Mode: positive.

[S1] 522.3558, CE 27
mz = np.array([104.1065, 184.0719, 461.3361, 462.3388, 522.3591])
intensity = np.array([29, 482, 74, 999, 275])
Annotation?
Composition C26H53NO7P+; not identified further. The spectrum may be mixed. Retention 6.3 min.

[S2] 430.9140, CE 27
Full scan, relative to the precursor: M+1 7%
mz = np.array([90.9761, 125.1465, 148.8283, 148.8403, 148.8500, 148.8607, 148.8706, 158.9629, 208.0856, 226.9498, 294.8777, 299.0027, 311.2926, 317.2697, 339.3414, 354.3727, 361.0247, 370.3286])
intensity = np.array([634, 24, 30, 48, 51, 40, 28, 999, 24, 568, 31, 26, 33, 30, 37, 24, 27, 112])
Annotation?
Likely salt cluster ion: C6H6O12Na7+. Retention 6.4 min.

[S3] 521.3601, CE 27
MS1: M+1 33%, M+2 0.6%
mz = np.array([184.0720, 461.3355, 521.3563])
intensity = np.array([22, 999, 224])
label = ["", "C30H46NaO2+ (C2H4O2 lost)", "C32H50NaO4+ (precursor)"]
What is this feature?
Ion formula probably C32H50NaO4+. Retention 6.4 min.

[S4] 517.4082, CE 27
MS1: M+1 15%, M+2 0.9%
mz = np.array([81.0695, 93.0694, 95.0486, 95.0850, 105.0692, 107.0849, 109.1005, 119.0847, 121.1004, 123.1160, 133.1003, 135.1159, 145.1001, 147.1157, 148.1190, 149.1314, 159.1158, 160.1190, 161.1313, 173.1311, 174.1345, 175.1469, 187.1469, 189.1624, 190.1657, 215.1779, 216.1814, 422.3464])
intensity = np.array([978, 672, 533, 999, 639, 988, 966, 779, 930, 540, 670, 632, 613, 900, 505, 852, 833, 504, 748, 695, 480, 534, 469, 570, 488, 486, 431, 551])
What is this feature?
Composition C32H54NO4+; not identified further. What was isolated is the M+1 isotope of that ion. Retention 6.4 min.

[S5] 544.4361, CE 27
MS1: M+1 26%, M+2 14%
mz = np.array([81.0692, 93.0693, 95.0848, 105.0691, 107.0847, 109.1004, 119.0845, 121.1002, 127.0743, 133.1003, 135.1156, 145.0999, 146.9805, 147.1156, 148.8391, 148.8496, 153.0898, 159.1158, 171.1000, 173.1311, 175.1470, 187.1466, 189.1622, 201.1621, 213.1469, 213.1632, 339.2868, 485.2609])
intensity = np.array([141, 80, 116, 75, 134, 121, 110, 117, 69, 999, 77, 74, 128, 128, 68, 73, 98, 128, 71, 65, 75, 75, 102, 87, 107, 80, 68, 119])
label = ["C6H9+", "C7H9+", "C7H11+", "C8H9+", "C8H11+", "C8H13+", "C9H11+", "C9H13+", "C7H11O2+", "C10H13+", "C10H15+", "C11H13+", "", "C11H15+", "", "", "C9H13O2+", "C12H15+", "C9H15O3+", "C13H17+", "C13H19+", "C14H19+", "C14H21+", "C15H21+", "C12H21O3+", "C16H21+", "C21H39O3+", ""]
Identity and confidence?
Ion formula probably C34H58NO4+. Retention 6.4 min.
Chance of each structure for C34H54O4 [M+NH4]+: 0.38 Betulin diacetate, C=C(C)C1CCC2(COC(C)=O)CCC3(C)C(CCC4C5(C)CCC(OC(C)=O)C(C)(C)C5CCC43C)C12; 0.07 C=C(C)C1CCC2(C)CCC3(C)C(CCC4C5(C)CCC(OC(C)=O)C(C)(COC(C)=O)C5CCC43C)C12; 0.04 C=C(C)C1CCC2(C)C(OC(C)=O)CC3(C)C(CCC4C5(C)CCC(OC(C)=O)C(C)(C)C5CCC43C)C12; 0.04 C=C(C)C1CCC2(C)CCC3(COC(C)=O)C(CCC4C5(C)CCC(OC(C)=O)C(C)(C)C5CCC43C)C12; 0.47 not listed

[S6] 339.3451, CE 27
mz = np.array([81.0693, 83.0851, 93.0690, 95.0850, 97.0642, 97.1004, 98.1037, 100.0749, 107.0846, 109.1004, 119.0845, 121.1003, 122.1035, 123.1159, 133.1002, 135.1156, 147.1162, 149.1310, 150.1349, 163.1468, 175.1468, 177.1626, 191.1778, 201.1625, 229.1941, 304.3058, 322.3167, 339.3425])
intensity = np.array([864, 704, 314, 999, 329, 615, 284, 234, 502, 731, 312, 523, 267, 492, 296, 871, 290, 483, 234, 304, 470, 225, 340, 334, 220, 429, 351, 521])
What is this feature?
Tentatively the lipid FA 22:1 amide (C22H43NO, [M+H]+). What was isolated is the M+1 isotope of that ion. The spectrum may be mixed. Retention 6.4 min.

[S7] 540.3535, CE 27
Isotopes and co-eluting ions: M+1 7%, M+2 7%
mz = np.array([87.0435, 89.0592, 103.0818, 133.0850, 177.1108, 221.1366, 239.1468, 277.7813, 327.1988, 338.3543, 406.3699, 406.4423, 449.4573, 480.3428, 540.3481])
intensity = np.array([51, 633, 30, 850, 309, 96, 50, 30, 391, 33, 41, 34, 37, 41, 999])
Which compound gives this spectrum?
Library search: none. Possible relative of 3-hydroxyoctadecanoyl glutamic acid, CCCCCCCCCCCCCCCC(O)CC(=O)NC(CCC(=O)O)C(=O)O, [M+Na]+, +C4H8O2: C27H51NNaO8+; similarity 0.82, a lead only. Formula candidates: C29H50NO8+, score 0.86. Assuming C29H50NO8+: fragments: 327.1988 C14H31O8+, 239.1468 C10H23O6+, 87.0435 C4H7O2+. Retention 6.4 min.

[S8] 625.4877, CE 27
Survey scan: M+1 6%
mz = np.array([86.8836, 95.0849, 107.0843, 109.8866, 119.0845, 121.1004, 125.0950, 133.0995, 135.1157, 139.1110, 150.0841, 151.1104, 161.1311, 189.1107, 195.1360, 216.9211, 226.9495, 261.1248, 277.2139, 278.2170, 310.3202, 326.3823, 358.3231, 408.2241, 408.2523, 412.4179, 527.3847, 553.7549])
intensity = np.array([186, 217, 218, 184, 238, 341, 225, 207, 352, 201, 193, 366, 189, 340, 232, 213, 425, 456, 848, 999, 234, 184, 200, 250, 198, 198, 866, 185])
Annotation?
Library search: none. No formula scored well. By mass alone: 161.1311 C12H17+, 139.1110 C9H15O+, 135.1157 C10H15+, 125.0950 C8H13O+, 121.1004 C9H13+, 119.0845 C9H11+, 107.0843 C8H11+, 95.0849 C7H11+. Retention 6.4 min.

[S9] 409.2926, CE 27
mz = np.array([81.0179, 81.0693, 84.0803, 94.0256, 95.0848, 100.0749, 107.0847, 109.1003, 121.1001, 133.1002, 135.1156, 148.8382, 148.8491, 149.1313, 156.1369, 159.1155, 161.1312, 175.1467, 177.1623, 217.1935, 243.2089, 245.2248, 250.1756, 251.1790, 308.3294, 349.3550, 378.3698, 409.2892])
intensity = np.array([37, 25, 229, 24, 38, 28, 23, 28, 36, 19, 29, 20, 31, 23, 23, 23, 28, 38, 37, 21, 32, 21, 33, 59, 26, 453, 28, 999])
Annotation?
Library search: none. No formula scored well. By mass alone: 161.1312 C12H17+, 159.1155 C12H15+, 149.1313 C11H17+, 135.1156 C10H15+, 121.1001 C9H13+, 109.1003 C8H13+, 107.0847 C8H11+, 100.0749 C5H10NO+, 95.0848 C7H11+, 84.0803 C5H10N+, 81.0693 C6H9+. The spectrum may be mixed. Retention 6.4 min.

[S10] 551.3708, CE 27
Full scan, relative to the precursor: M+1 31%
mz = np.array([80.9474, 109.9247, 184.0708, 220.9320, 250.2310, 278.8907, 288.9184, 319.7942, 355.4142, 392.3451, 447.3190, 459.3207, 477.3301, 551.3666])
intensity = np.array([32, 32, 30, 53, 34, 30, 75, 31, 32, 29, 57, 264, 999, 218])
label = ["", "", "", "", "", "", "", "", "", "", "C29H44NaO2+", "C30H44NaO2+ (C3H8O3 lost)", "C30H46NaO3+ (C3H6O2 lost)", "C33H52NaO5+ (precursor)"]
What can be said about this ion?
C33H52NaO5+; most likely C33H52O5 as [M+Na]+. No structure assigned. Another ion of the same compound would help confirm this. Retention 6.4 min.

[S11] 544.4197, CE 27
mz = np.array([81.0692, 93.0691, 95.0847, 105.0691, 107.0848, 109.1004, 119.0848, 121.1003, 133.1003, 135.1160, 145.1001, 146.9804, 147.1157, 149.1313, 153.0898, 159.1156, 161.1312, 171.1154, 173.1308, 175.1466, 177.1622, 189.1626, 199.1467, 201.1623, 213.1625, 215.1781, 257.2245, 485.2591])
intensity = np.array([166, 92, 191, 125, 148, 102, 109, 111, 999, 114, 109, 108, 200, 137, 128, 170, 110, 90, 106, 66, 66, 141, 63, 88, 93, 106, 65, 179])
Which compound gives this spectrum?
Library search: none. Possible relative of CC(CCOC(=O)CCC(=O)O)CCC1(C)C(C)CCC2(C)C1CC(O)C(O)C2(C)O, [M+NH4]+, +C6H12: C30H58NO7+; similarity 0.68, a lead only. Formula candidates: C30H58NO7+, score 0.55. Assuming C30H58NO7+: fragment formulas: 257.2245 C19H29+, 215.1781 C16H23+, 213.1625 C16H21+, 201.1623 C15H21+, 199.1467 C15H19+, 189.1626 C14H21+, 177.1622 C13H21+, 175.1466 C13H19+, 173.1308 C13H17+, 171.1154 C13H15+, 161.1312 C12H17+, 159.1156 C12H15+, 153.0898 C9H13O2+, 149.1313 C11H17+, 147.1157 C11H15+, 145.1001 C11H13+, 135.1160 C10H15+, 133.1003 C10H13+, 121.1003 C9H13+, 119.0848 C9H11+, 109.1004 C8H13+, 107.0848 C8H11+, 105.0691 C8H9+, 95.0847 C7H11+, 93.0691 C7H9+, 81.0692 C6H9+. The spectrum may be mixed. Retention 6.4 min.

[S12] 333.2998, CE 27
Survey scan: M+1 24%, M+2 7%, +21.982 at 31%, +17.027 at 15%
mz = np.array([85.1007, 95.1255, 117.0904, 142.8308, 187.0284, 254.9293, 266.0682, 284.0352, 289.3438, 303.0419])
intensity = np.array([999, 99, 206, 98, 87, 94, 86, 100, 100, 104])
label = ["C6H13+", "", "C6H13O2+", "", "", "", "", "", "", ""]
What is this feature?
C19H41O4+; most likely C19H40O4 as [M+H]+. No structure assigned. A better scan would help confirm this. Retention 6.4 min.

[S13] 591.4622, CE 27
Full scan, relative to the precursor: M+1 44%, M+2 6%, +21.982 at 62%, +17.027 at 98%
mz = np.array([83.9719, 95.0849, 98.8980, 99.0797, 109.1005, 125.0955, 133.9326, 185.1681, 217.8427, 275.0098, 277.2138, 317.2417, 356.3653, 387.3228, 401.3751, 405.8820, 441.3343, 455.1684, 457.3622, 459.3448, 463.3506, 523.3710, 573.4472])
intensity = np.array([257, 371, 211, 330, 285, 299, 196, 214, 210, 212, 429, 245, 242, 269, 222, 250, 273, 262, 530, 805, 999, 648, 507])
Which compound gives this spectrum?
Ion formula probably C36H63O6+. Much of the strong signal is not assigned to this ion. Retention 6.5 min.

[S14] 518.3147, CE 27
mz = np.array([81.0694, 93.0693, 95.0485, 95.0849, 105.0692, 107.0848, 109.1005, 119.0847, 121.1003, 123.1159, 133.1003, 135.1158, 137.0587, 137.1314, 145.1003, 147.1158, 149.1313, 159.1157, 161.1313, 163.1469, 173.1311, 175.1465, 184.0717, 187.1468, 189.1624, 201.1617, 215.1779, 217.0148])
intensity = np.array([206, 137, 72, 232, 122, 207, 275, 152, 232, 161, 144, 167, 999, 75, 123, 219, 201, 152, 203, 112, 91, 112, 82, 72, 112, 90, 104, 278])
label = ["C6H9+", "C7H9+", "C6H7O+", "C7H11+", "C8H9+", "C8H11+", "C8H13+", "C9H11+", "C9H13+", "C9H15+", "C10H13+", "C10H15+", "C8H9O2+", "C10H17+", "C11H13+", "C11H15+", "C11H17+", "C12H15+", "C12H17+", "C12H19+", "C13H17+", "C13H19+", "", "C14H19+", "C14H21+", "C15H21+", "C16H23+", "C8H9O5S+"]
Which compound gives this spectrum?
Ion formula probably C26H48NO7S+. The spectrum may be mixed. Retention 6.5 min.

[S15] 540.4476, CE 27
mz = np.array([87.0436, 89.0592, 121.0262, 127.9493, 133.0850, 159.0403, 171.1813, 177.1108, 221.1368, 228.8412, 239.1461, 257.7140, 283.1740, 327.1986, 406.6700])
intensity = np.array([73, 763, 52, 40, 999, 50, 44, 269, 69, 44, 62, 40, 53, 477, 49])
label = ["C4H7O2+", "", "", "", "", "", "", "", "", "", "", "", "C12H27O7+", "C14H31O8+", ""]
Which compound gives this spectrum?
[M+NH4]+ of C28H58O8; a weak lead is CCCCCCCCCCCCCCOCCOCCOCCOCCOCCOCCOCCO or something close to it. The spectrum may be mixed. Retention 6.5 min.
Chance of each structure for C28H58O8 [M+NH4]+: 0.59 CCCCCCCCCCCCCCOCCOCCOCCOCCOCCOCCOCCO; 0.41 not listed

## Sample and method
Source: Helicoverpa armigera
Acquired on: Thermo Fusion Tribrid Orbitrap
Study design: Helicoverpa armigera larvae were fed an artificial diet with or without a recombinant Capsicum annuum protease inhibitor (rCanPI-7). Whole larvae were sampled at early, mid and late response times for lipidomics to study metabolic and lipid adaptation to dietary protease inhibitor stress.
Medium: artificial diet
Time: late response (48 h)
Material: whole larvae
Method: positive mode
Treatment: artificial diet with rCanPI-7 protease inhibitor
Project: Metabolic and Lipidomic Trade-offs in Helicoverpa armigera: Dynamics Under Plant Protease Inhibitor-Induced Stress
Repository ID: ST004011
